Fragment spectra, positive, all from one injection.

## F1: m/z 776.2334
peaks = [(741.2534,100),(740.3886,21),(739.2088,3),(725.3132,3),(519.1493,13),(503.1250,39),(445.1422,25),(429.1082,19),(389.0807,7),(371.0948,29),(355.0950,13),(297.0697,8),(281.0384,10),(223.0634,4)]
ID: Reads as siloxane background ion. A better scan would help confirm this. (p = 0.93). Retention 830 s.

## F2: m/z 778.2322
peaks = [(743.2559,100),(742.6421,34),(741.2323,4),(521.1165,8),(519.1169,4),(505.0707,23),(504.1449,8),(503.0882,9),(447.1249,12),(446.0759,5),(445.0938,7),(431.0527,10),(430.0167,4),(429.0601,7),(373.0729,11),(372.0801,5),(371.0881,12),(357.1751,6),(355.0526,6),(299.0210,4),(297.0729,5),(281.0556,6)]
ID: Reads as siloxane background ion. A better scan would help confirm this. (p = 0.93). Retention 831 s.

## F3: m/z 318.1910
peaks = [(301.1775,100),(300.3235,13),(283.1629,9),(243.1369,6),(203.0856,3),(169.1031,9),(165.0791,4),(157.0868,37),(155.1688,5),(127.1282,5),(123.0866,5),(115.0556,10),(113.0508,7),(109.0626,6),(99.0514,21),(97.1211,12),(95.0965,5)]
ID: Ion formula C15H28NO6+; adduct and structure open. A better scan would help confirm this. Some main peaks are unassigned, so the spectrum may be mixed. Retention 845 s.

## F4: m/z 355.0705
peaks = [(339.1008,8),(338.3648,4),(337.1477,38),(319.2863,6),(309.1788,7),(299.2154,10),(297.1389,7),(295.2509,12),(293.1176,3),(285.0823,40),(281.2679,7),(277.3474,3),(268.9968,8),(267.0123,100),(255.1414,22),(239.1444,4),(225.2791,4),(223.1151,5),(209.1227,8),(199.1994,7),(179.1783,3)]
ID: Reads as siloxane background ion. A better scan would help confirm this. (p = 0.93). Retention 849 s.

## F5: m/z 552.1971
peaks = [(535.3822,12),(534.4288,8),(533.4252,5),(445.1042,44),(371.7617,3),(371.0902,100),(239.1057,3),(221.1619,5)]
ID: Reads as siloxane background ion. A better scan would help confirm this. (p = 0.93). Retention 853 s.

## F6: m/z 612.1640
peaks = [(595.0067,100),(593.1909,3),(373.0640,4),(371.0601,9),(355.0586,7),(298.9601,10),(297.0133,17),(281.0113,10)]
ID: Reads as siloxane background ion. A better scan would help confirm this. (p = 0.93). Retention 862 s.

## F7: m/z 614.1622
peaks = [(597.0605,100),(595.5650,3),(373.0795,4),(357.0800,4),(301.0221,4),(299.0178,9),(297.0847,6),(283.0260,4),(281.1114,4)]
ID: Reads as siloxane background ion. A better scan would help confirm this. (p = 0.93). Retention 863 s.

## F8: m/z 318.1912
peaks = [(301.1651,100,"C15H25O6+ loss of NH3"),(300.0930,15),(283.1796,9),(255.2420,3),(242.9988,7),(203.1107,5),(183.1798,4),(169.1679,11),(165.0435,3),(157.0755,34),(155.1049,3),(127.1493,3),(125.0836,4),(115.0981,6),(113.1245,8),(101.0727,5),(99.0959,15),(97.1033,10)]
ID: Ion C15H28NO6+, likely [M+NH4]+ of C15H24O6; structure open. A better scan would help confirm this. (p = 0.87). Retention 887 s.

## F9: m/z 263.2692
peaks = [(245.1540,7),(245.1176,3),(132.1385,100,"C7H18NO+ loss of C7H17NO"),(104.9924,13)]
ID: Tentative composition C14H35N2O2+. (p = 0.74). Retention 887 s.

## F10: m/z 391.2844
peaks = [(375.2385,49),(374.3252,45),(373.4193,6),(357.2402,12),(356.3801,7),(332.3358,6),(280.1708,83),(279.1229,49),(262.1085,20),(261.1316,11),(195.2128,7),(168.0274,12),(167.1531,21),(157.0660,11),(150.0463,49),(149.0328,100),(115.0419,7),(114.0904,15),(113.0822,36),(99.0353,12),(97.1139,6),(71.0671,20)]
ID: Tentative composition C24H39O4+. A better scan would help confirm this. Some main peaks are unassigned, so the spectrum may be mixed. Retention 893 s.

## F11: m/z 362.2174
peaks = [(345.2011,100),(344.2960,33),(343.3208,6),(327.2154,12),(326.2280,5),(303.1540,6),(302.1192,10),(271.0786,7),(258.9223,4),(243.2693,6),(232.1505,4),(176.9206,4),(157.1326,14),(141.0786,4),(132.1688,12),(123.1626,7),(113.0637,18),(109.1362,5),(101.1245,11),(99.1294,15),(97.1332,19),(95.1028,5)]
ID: Ion formula C17H32NO7+; adduct and structure open. A better scan would help confirm this. Retention 906 s.

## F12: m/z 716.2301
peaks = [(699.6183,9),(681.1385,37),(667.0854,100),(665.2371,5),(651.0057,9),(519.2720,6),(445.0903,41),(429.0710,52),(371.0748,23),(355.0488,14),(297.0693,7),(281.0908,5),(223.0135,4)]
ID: Reads as siloxane background ion. A better scan would help confirm this. (p = 0.93). Retention 918 s.

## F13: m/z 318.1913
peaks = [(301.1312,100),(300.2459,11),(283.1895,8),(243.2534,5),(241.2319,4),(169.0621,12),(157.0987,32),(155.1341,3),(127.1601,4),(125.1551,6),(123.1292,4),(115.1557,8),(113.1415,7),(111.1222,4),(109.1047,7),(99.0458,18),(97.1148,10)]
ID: Ion formula C15H28NO6+; adduct and structure open. A better scan would help confirm this. Some main peaks are unassigned, so the spectrum may be mixed. Retention 924 s.

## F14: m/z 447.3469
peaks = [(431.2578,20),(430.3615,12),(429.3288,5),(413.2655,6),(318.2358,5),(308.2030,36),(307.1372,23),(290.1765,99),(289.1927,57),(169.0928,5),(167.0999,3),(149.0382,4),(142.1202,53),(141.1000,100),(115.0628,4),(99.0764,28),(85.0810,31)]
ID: Tentative composition C28H47O4+. A better scan would help confirm this. Some main peaks are unassigned, so the spectrum may be mixed. Retention 926 s.

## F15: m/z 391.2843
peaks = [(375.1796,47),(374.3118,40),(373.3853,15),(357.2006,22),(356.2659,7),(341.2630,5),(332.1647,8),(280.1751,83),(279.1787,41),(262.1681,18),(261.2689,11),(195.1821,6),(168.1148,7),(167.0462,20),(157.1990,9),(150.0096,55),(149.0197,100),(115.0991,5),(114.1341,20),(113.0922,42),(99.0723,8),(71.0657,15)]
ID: Tentative composition C24H39O4+. Some main peaks are unassigned, so the spectrum may be mixed. Retention 929 s.

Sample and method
MS platform: LTQ Velos ETD
Sample: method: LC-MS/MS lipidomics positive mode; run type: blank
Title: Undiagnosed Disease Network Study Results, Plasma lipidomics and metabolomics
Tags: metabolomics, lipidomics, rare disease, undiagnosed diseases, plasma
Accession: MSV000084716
